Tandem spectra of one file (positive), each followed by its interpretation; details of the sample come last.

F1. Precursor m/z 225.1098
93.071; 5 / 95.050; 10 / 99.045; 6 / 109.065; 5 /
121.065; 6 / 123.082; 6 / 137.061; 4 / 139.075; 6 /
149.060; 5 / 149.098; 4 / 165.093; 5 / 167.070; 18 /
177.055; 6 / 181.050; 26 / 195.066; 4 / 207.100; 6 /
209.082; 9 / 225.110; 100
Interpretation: Neutral losses: H2O to 207.100. Ion C10H18NaO4+, likely [M+Na]+ of C10H18O4; structure open. Observed at 42 s.

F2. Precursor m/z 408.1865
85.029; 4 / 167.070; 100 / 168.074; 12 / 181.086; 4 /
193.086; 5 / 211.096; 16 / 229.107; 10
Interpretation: [M+NH4]+ of C17H26O10; a weak lead is COc1cc(CC(O)CO)cc(OC)c1OC1OC(CO)C(O)C(O)C1O or something close to it. Confidence 0.53. Observed at 42 s.
Possible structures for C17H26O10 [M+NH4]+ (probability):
COc1cc(CC(O)CO)cc(OC)c1OC1OC(CO)C(O)C(O)C1O 0.53
Todatriol glucoside, COc1cc(CC(O)COC2OC(CO)C(O)C(O)C2O)cc(O)c1OC 0.10
COc1cc(CC(O)COC2OC(CO)C(O)C(O)C2O)cc(OC)c1O 0.06
none of these 0.31

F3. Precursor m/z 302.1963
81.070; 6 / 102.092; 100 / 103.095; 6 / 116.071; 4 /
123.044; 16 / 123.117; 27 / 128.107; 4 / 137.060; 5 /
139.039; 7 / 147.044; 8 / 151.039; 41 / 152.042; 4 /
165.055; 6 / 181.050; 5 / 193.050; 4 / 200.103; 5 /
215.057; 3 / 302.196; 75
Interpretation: [M+H]+ of C15H27NO5, probably CC1(C)CC(OC(=O)CCC(=O)O)CC(C)(C)N1CCO. Confidence 0.71. Observed at 43 s.
Possible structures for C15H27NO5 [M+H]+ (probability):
CC1(C)CC(OC(=O)CCC(=O)O)CC(C)(C)N1CCO 0.71
none of these 0.29

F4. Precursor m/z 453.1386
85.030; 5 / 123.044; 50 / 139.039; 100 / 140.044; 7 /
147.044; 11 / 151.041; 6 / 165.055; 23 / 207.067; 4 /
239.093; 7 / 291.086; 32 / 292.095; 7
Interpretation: Neutral losses: C6H10O5 to 291.086. [M+H]+ of C21H24O11; a weak lead is Catechin 7-O-glucopyranoside, OCC1OC(Oc2cc(O)c3c(c2)OC(c2ccc(O)c(O)c2)C(O)C3)C(O)C(O)C1O or something close to it. Confidence 0.50. Observed at 43 s.
Possible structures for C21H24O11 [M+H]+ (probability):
Catechin 7-O-glucopyranoside, OCC1OC(Oc2cc(O)c3c(c2)OC(c2ccc(O)c(O)c2)C(O)C3)C(O)C(O)C1O 0.50
Catechin-5-O-glucoside, OCC1OC(Oc2cc(O)cc3c2CC(O)C(c2ccc(O)c(O)c2)O3)C(O)C(O)C1O 0.17
Catechin 4'-O-glucopyranoside, OCC1OC(Oc2ccc(C3Oc4cc(O)cc(O)c4CC3O)cc2O)C(O)C(O)C1O 0.07
Catechin 3'-glucoside, OCC1OC(Oc2cc(C3Oc4cc(O)cc(O)c4CC3O)ccc2O)C(O)C(O)C1O 0.05
none of these 0.21

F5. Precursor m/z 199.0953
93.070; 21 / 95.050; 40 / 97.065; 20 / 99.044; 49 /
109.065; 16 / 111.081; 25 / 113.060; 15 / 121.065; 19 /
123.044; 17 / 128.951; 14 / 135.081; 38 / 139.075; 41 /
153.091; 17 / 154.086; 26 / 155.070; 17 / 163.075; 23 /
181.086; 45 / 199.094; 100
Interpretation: Neutral losses: H2O to 181.086, 2 H2O to 163.075, CH2O2 to 153.091, C2H4O2 to 139.075. Low-mass fragments fit 155.070 C8H11O3+, 123.044 C7H7O2+, 121.065 C8H9O+, 111.081 C7H11O+, 99.044 C5H7O2+, 97.065 C6H9O+, 95.050 C6H7O+, 93.070 C7H9+. Observed at 43 s.

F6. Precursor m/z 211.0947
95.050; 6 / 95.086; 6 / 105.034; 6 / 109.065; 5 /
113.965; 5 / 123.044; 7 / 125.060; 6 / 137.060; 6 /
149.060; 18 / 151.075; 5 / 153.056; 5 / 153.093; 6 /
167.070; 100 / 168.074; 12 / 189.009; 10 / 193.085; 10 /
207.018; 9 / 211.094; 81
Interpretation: Low-mass fragments fit 137.060 C8H9O2+, 125.060 C7H9O2+, 95.086 C7H11+. Observed at 43 s.

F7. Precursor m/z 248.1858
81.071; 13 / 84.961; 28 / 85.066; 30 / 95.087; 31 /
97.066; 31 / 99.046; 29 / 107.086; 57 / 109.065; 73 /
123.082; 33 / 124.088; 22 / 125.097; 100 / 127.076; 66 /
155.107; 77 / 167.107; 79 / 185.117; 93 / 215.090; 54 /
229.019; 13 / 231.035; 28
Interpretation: Ion C12H26NO4+, likely [M+NH4]+ of C12H22O4; structure open. Confidence 0.79. Observed at 44 s.

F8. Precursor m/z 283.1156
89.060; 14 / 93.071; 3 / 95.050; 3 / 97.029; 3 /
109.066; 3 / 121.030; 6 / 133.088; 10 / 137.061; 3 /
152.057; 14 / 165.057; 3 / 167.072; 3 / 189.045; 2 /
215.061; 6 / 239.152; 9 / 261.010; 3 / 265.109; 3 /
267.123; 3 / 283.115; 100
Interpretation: Low-mass fragments fit 89.060 C4H9O2+. Observed at 44 s.

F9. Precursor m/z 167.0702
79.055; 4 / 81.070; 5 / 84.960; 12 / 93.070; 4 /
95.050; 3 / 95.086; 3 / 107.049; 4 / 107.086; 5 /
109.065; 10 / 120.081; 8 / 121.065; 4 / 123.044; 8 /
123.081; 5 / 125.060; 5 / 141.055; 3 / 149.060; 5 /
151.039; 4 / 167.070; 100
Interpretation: Neutral losses: H2O to 149.060, C2H2O to 125.060, C2H2O3 to 93.070, C3H2O3 to 81.070. Low-mass fragments fit 125.060 C7H9O2+, 123.044 C7H7O2+, 121.065 C8H9O+, 109.065 C7H9O+, 107.086 C8H11+, 93.070 C7H9+, 81.070 C6H9+, 79.055 C6H7+. Observed at 45 s.

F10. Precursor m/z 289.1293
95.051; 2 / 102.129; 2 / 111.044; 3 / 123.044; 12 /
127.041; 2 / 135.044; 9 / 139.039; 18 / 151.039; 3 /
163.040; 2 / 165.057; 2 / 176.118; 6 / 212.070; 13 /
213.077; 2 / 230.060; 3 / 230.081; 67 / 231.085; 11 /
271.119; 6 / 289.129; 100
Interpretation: Ion C14H17N4O3+, likely [M+H]+ of C14H16N4O3; structure open. Confidence 0.77. Observed at 45 s.

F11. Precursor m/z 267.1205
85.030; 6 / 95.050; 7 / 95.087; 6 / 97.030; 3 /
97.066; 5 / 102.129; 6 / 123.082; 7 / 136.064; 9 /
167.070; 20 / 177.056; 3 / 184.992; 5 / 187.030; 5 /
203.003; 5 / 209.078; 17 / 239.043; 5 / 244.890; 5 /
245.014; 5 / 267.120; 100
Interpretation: Tentative composition C12H20NaO5+. A better scan would help confirm this. Observed at 45 s.

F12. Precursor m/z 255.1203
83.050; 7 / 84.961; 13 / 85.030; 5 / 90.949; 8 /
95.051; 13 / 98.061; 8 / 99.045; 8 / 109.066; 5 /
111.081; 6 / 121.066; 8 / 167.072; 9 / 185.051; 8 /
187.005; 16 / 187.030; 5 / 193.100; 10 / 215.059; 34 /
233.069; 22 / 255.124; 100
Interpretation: Low-mass fragments fit 111.081 C7H11O+. Observed at 47 s.

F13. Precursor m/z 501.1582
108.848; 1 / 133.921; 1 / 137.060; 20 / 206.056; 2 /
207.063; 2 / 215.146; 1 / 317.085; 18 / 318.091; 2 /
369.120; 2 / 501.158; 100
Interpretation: [M+Na]+ of C20H30O13; a weak lead is COc1cc(OC)c(OC2OC(COC3OCC(O)(CO)C3O)C(O)C(O)C2O)c(OC)c1 or something close to it. Confidence 0.50. Observed at 48 s.

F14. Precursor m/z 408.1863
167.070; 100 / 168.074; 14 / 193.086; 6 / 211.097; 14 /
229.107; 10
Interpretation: [M+NH4]+ of C17H26O10; a weak lead is COc1cc(CC(O)CO)cc(OC)c1OC1OC(CO)C(O)C(O)C1O or something close to it. Confidence 0.53. Observed at 48 s.
Possible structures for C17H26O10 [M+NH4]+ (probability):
COc1cc(CC(O)CO)cc(OC)c1OC1OC(CO)C(O)C(O)C1O 0.53
Todatriol glucoside, COc1cc(CC(O)COC2OC(CO)C(O)C(O)C2O)cc(O)c1OC 0.10
COc1cc(CC(O)COC2OC(CO)C(O)C(O)C2O)cc(OC)c1O 0.06
none of these 0.31

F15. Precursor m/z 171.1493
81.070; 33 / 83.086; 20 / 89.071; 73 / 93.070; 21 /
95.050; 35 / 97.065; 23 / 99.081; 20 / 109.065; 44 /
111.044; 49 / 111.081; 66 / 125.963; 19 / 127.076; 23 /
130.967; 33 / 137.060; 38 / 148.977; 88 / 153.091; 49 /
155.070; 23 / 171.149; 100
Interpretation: Composition C9H19N2O+; not identified further. A better scan would help confirm this. Much of the strong signal is not assigned to this ion. Observed at 48 s.

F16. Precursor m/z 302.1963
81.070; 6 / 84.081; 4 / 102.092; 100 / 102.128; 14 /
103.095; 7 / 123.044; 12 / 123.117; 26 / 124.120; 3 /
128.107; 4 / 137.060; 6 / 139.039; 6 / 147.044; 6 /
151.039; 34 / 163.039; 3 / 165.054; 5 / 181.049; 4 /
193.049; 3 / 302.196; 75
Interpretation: [M+H]+ of C15H27NO5, probably CC1(C)CC(OC(=O)CCC(=O)O)CC(C)(C)N1CCO. Confidence 0.71. Observed at 48 s.
Possible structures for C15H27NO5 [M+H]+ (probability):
CC1(C)CC(OC(=O)CCC(=O)O)CC(C)(C)N1CCO 0.71
none of these 0.29

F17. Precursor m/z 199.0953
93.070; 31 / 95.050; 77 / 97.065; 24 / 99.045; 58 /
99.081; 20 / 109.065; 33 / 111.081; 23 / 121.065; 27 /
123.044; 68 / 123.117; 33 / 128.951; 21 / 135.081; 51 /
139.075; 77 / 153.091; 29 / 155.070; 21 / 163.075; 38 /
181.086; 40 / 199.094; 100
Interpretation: Neutral losses: H2O to 181.086, 2 H2O to 163.075, CH2O2 to 153.091, C2H4O2 to 139.075. Low-mass fragments fit 123.117 C9H15+, 123.044 C7H7O2+, 121.065 C8H9O+, 109.065 C7H9O+, 99.045 C5H7O2+, 97.065 C6H9O+, 95.050 C6H7O+, 93.070 C7H9+. Observed at 49 s.

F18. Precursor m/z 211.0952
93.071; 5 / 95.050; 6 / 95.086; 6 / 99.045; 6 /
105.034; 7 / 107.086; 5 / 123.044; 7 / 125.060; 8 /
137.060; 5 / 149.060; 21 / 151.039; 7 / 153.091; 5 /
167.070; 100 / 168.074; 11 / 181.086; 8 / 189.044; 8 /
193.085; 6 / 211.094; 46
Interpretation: Tentative composition C11H15O4+. A better scan would help confirm this. Confidence 0.76. Observed at 50 s.

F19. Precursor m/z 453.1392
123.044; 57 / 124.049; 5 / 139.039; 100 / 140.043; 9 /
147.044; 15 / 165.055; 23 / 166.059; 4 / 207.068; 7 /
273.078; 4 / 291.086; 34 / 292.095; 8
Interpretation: Neutral losses: C6H10O5 to 291.086. [M+H]+ of C21H24O11; a weak lead is Catechin 7-O-glucopyranoside, OCC1OC(Oc2cc(O)c3c(c2)OC(c2ccc(O)c(O)c2)C(O)C3)C(O)C(O)C1O or something close to it. Likely class: Flavonoids. Confidence 0.50. Observed at 50 s.
Possible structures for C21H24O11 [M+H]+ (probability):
Catechin 7-O-glucopyranoside, OCC1OC(Oc2cc(O)c3c(c2)OC(c2ccc(O)c(O)c2)C(O)C3)C(O)C(O)C1O 0.50
Catechin-5-O-glucoside, OCC1OC(Oc2cc(O)cc3c2CC(O)C(c2ccc(O)c(O)c2)O3)C(O)C(O)C1O 0.17
Catechin 4'-O-glucopyranoside, OCC1OC(Oc2ccc(C3Oc4cc(O)cc(O)c4CC3O)cc2O)C(O)C(O)C1O 0.07
Catechin 3'-glucoside, OCC1OC(Oc2cc(C3Oc4cc(O)cc(O)c4CC3O)ccc2O)C(O)C(O)C1O 0.05
none of these 0.21

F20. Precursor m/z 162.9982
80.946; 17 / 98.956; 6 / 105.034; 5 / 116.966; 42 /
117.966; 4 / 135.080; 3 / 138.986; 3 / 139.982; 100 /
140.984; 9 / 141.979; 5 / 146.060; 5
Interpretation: Likely inorganic or metal-containing ion. Confidence 0.80. Observed at 50 s.

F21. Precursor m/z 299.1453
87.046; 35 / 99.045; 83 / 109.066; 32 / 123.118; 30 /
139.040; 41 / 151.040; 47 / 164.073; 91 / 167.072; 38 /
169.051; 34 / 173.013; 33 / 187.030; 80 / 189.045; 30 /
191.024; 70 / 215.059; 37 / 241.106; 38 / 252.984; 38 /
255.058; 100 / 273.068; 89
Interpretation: Not annotated. Observed at 50 s.

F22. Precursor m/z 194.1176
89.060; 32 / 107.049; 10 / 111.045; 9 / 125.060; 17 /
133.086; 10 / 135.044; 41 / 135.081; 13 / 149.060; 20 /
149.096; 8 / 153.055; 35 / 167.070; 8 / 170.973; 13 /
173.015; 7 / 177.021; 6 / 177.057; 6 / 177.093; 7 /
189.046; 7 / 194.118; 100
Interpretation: Neutral losses: C2H7N to 149.060, C3H9N to 135.044. Composition C11H16NO2+; not identified further. Observed at 50 s.

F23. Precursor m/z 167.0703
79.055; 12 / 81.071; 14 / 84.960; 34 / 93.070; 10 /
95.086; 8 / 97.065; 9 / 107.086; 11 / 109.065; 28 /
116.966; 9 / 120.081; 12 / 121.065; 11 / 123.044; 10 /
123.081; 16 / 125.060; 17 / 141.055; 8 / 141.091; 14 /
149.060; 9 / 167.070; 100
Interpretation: Neutral losses: C2H2O to 125.060, CH2O2 to 121.065, C2H2O3 to 93.070, C3H2O3 to 81.071. Low-mass fragments fit 125.060 C7H9O2+, 123.044 C7H7O2+, 121.065 C8H9O+, 109.065 C7H9O+, 107.086 C8H11+, 93.070 C7H9+, 81.071 C6H9+, 79.055 C6H7+. Observed at 51 s.

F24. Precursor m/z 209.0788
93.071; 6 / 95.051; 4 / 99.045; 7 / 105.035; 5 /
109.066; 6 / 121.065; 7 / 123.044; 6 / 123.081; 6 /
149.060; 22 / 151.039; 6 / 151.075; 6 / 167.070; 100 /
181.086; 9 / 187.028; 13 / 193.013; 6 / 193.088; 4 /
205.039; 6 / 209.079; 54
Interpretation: Ion C9H14NaO4+, likely [M+Na]+ of C9H14O4; structure open. A better scan would help confirm this. Confidence 0.71. Observed at 51 s.

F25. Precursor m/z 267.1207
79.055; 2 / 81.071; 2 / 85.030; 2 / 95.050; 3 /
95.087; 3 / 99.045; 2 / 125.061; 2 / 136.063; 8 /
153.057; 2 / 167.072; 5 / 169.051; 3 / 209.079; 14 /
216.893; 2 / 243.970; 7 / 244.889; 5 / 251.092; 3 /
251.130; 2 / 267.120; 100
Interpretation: Tentative composition C12H20NaO5+. A better scan would help confirm this. Observed at 51 s.

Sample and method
Source given for the study: environmental samples
Acquired on: Q Exactive
Preparation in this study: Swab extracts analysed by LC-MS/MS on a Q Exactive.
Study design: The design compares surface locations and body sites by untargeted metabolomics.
Material: car surface swab
Area: passenger
Title: MS Human habitat Group 3
